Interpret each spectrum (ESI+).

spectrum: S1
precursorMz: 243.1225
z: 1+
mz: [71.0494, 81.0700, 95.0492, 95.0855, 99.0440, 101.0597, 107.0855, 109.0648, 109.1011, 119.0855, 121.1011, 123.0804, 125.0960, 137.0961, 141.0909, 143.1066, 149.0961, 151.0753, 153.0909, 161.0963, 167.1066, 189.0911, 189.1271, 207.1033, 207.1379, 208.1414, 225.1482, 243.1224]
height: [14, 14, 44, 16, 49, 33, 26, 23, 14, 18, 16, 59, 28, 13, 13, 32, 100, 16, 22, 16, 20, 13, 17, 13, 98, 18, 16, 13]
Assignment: Likely formula C12H18O5 ([M+H]+, ion C12H19O5+). It comes off at 1.9 min.
Peak formulas, by exact mass: 71.0494 C4H7O+; 81.0700 C6H9+; 95.0492 C6H7O+; 95.0855 C7H11+; 99.0440 C5H7O2+; 101.0597 C5H9O2+; 107.0855 C8H11+; 109.0648 C7H9O+; 109.1011 C8H13+; 119.0855 C9H11+; 121.1011 C9H13+; 123.0804 C8H11O+; 125.0960 C8H13O+; 137.0961 C9H13O+; 141.0909 C8H13O2+; 143.1066 C8H15O2+; 149.0961 C10H13O+; 151.0753 C9H11O2+; 153.0909 C9H13O2+; 161.0963 C11H13O+; 167.1066 C10H15O2+; 189.0911 C12H13O2+; 243.1224 precursor

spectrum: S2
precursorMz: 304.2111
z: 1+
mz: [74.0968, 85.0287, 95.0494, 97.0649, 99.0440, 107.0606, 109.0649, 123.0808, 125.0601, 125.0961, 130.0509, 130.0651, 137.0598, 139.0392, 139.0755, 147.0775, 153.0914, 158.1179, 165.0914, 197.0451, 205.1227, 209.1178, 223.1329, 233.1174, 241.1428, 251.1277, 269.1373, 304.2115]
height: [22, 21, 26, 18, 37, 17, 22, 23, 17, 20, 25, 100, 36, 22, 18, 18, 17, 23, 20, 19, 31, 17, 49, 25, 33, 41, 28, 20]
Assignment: Ion formula probably C15H30NO5+. This ion alone may not settle the call. It comes off at 1.8 min.
Peak formulas, by exact mass: 74.0968 C4H12N+; 85.0287 C4H5O2+; 95.0494 C6H7O+; 97.0649 C6H9O+; 99.0440 C5H7O2+; 109.0649 C7H9O+; 123.0808 C8H11O+; 125.0601 C7H9O2+; 125.0961 C8H13O+; 130.0509 C5H8NO3+; 130.0651 C9H8N+; 137.0598 C8H9O2+; 139.0392 C7H7O3+; 139.0755 C8H11O2+; 153.0914 C9H13O2+; 158.1179 C8H16NO2+; 165.0914 C10H13O2+; 205.1227 C13H17O2+; 209.1178 C12H17O3+; 223.1329 C13H19O3+; 241.1428 C13H21O4+; 304.2115 precursor

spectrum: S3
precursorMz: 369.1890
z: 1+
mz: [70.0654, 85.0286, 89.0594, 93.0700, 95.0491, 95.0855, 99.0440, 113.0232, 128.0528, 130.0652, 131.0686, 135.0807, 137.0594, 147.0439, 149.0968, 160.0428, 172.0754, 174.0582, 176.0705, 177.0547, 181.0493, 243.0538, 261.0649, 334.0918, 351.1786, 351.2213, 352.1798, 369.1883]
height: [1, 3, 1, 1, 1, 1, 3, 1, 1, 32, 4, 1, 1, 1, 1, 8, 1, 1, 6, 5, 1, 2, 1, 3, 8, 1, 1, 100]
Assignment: Neutral losses: H2O to 351.1786. Small ions: 130.0652 C9H8N+, 85.0286 C4H5O2+. Commonly read as 130.0652 (indole methylene), though other structures fit. No formula scored well. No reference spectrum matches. It comes off at 1.9 min.

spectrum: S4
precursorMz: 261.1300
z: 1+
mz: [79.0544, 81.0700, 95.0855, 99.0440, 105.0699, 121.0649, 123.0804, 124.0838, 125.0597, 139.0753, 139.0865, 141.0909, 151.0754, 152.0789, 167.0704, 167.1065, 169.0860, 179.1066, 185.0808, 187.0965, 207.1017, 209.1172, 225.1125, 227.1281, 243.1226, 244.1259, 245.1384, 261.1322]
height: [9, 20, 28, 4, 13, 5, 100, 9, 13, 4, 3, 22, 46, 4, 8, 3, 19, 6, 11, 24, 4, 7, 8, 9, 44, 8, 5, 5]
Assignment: Ion formula probably C10H22NaO6+. This ion alone may not settle the call. It comes off at 1.9 min.
Peak formulas, by exact mass: 79.0544 C6H7+; 81.0700 C6H9+; 95.0855 C7H11+; 105.0699 C8H9+; 121.0649 C8H9O+; 123.0804 C8H11O+; 125.0597 C7H9O2+; 139.0753 C8H11O2+; 141.0909 C8H13O2+; 151.0754 C9H11O2+; 169.0860 C9H13O3+; 187.0965 C9H15O4+; 261.1322 precursor

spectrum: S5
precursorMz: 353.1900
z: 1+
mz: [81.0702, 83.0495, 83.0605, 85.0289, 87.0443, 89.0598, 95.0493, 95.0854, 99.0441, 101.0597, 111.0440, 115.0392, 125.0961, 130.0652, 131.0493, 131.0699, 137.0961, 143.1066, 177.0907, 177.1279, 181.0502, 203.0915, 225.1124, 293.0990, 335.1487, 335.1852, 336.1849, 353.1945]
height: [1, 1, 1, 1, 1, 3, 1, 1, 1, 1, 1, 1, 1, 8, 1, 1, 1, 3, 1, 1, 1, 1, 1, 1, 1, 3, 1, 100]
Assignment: Small ions: 130.0652 C9H8N+, 115.0392 C5H7O3+, 99.0441 C5H7O2+, 95.0854 C7H11+, 95.0493 C6H7O+, 89.0598 C4H9O2+, 87.0443 C4H7O2+, 85.0289 C4H5O2+, 83.0605 C4H7N2+, 83.0495 C5H7O+, 81.0702 C6H9+. Commonly read as 130.0652 (indole methylene), 89.0598 (polyethylene glycol unit), though other structures fit. No formula scored well. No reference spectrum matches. It comes off at 1.9 min.

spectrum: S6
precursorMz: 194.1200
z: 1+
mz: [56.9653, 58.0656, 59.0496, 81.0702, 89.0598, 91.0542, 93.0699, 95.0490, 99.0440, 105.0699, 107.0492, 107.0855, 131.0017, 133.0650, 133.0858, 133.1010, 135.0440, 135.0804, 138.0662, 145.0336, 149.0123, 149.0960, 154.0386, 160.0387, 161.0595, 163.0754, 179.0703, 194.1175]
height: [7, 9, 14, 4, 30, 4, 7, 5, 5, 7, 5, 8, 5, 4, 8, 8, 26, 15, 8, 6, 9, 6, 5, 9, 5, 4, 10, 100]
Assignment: Small ions: 89.0598 C4H9O2+, 59.0496 C3H7O+, 58.0656 C3H8N+. Commonly read as 89.0598 (polyethylene glycol unit), though other structures fit. No formula scored well. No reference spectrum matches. It comes off at 1.8 min.

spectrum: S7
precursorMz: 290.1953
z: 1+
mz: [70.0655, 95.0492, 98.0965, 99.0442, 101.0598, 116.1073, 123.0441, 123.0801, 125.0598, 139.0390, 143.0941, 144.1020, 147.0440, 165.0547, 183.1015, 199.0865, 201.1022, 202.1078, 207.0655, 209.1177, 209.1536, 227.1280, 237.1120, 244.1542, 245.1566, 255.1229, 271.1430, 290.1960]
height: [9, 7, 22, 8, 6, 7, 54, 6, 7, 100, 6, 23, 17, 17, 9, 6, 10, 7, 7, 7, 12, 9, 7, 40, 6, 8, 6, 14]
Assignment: Ion formula probably C14H28NO5+. This scan alone may not settle the call. It comes off at 1.8 min.
Peak formulas, by exact mass: 70.0655 C4H8N+; 95.0492 C6H7O+; 98.0965 C6H12N+; 99.0442 C5H7O2+; 101.0598 C5H9O2+; 116.1073 C6H14NO+; 123.0441 C7H7O2+; 123.0801 C8H11O+; 125.0598 C7H9O2+; 139.0390 C7H7O3+; 144.1020 C7H14NO2+; 147.0440 C9H7O2+; 202.1078 C9H16NO4+; 209.1177 C12H17O3+; 209.1536 C13H21O2+; 227.1280 C12H19O4+; 244.1542 C12H22NO4+; 290.1960 precursor

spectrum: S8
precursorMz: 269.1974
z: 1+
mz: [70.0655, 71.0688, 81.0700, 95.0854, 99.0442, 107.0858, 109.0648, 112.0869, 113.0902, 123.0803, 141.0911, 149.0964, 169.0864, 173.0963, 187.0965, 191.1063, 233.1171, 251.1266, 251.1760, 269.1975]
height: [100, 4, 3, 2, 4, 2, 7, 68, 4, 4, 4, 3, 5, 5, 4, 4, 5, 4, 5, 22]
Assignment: Ion formula probably C13H25N4O2+. It comes off at 1.9 min.
Peak formulas, by exact mass: 70.0655 C4H8N+; 109.0648 C7H9O+; 112.0869 C5H10N3+; 269.1975 precursor

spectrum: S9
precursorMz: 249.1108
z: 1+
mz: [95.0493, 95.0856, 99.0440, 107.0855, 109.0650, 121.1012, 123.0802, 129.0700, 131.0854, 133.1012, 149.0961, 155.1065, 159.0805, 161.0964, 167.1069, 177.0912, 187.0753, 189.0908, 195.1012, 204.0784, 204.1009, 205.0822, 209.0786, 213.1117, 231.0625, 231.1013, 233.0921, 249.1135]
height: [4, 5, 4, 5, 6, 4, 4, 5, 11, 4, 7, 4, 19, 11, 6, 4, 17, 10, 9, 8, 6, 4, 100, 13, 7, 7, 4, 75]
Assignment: Ion formula C14H17O4+; adduct and structure open. It comes off at 1.9 min.

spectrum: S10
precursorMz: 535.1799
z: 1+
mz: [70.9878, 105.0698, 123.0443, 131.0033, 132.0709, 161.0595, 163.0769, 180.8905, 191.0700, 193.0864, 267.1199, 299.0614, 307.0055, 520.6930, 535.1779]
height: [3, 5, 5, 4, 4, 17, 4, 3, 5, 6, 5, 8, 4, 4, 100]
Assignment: Ion formula probably C24H32NaO12+. This scan alone may not settle the call. It comes off at 1.8 min.
Peak formulas, by exact mass: 105.0698 C8H9+; 123.0443 C7H7O2+; 161.0595 C10H9O2+; 191.0700 C11H11O3+; 193.0864 C11H13O3+; 267.1199 C12H20NaO5+; 299.0614 C9H15O11+; 307.0055 C11H8NaO9+; 535.1779 precursor

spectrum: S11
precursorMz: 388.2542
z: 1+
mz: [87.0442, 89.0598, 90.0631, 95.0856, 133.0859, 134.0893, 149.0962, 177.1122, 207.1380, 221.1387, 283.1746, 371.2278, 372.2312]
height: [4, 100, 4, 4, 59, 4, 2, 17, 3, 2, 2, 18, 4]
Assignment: [M+NH4]+ of C16H34O9, probably Octaethylene glycol, OCCOCCOCCOCCOCCOCCOCCOCCO. Class: Organooxygen compounds. It comes off at 1.8 min.
Possible structures for C16H34O9 [M+NH4]+ (probability): 90% Octaethylene glycol, OCCOCCOCCOCCOCCOCCOCCOCCO; 10% other
Peak formulas, by exact mass: 89.0598 C4H9O2+; 133.0859 C6H13O3+; 177.1122 C8H17O4+; 371.2278 C16H35O9+

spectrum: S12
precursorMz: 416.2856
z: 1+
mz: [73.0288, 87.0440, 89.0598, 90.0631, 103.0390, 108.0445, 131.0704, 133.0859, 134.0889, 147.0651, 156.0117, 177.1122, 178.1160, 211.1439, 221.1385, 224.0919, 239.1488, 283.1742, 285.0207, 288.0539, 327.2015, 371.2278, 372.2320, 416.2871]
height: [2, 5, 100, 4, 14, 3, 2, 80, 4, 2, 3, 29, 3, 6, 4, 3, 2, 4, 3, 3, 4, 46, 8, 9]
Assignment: Likely formula C18H38O9 ([M+NH4]+, ion C18H42NO9+). Class: Organooxygen compounds. It comes off at 1.8 min.
Possible structures for C18H38O9 [M+NH4]+ (probability): 41% 3,6,9,12,15,18,21,24-octaoxahexacosan-1-ol, CCOCCOCCOCCOCCOCCOCCOCCOCCO; 59% other
Peak formulas, by exact mass: 87.0440 C4H7O2+; 89.0598 C4H9O2+; 103.0390 C4H7O3+; 133.0859 C6H13O3+; 177.1122 C8H17O4+; 283.1742 C12H27O7+; 327.2015 C14H31O8+; 371.2278 C16H35O9+; 416.2871 precursor

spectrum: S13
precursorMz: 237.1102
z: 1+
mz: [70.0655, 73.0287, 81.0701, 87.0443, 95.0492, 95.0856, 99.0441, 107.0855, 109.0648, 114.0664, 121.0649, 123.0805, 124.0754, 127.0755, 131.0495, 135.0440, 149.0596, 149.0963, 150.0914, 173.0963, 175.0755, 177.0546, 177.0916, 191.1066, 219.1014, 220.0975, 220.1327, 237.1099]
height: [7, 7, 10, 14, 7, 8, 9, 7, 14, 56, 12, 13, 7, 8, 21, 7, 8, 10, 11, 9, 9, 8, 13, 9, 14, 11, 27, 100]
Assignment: Small ions: 127.0755 C7H11O2+, 107.0855 C8H11+, 95.0856 C7H11+, 95.0492 C6H7O+, 87.0443 C4H7O2+, 81.0701 C6H9+, 73.0287 C3H5O2+, 70.0655 C4H8N+. No formula scored well. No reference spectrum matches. It comes off at 1.9 min.

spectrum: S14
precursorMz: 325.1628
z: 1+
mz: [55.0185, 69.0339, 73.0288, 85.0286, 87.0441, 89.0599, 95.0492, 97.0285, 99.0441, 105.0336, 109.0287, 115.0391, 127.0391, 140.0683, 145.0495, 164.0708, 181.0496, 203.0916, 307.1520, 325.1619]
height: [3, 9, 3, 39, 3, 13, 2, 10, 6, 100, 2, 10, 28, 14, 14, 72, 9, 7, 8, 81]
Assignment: Ion formula probably C15H26NaO6+. This scan alone may not settle the call. It comes off at 1.9 min.
Peak formulas, by exact mass: 69.0339 C4H5O+; 85.0286 C4H5O2+; 89.0599 C4H9O2+; 97.0285 C5H5O2+; 99.0441 C5H7O2+; 105.0336 C7H5O+; 115.0391 C5H7O3+; 127.0391 C6H7O3+; 145.0495 C6H9O4+; 203.0916 C9H15O5+; 307.1520 C15H24NaO5+; 325.1619 precursor

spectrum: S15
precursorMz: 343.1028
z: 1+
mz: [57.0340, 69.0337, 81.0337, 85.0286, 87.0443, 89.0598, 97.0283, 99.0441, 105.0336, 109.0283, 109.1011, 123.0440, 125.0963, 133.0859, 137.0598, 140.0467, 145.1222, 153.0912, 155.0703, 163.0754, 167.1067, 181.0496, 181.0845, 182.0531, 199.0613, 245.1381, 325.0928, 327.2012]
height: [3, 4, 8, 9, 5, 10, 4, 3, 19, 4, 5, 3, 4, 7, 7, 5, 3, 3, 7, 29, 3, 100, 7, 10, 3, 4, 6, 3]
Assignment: Tentatively COc1cc(C(=O)OCC2OC(O)C(O)C(O)C2O)cc(OC)c1O or a related isomer (C15H20O10, [M+H-H2O]+). Class: Tannins. It comes off at 1.9 min.
Possible structures (probability): 54% COc1cc(C(=O)OCC2OC(O)C(O)C(O)C2O)cc(OC)c1O as [M+H-H2O]+; 9% Benzoic acid + 1O, 2MeO, O-Hex, COc1cc(C(=O)OC2OC(CO)C(O)C(O)C2O)cc(OC)c1O as [M+H-H2O]+; 3% COc1cc2cc(OC)c1OC1OC(COC2=O)C(O)C(O)C1O as [M+H]+; 34% other
Peak formulas, by exact mass: 81.0337 C5H5O+; 85.0286 C4H5O2+; 87.0443 C4H7O2+; 89.0598 C4H9O2+; 105.0336 C7H5O+; 109.0283 C6H5O2+; 109.1011 C8H13+; 133.0859 C6H13O3+; 137.0598 C8H9O2+; 155.0703 C8H11O3+; 163.0754 C10H11O2+; 181.0496 C9H9O4+; 325.0928 C15H17O8+

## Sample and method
Source: Homo sapiens
Mass spectrometer: Q Exactive
Time: day 1
Method: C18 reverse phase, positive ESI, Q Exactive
Material: feces
Extract: ethanol-water (9:1)
Keywords: SEED, untargeted metabolomics, fecal
MassIVE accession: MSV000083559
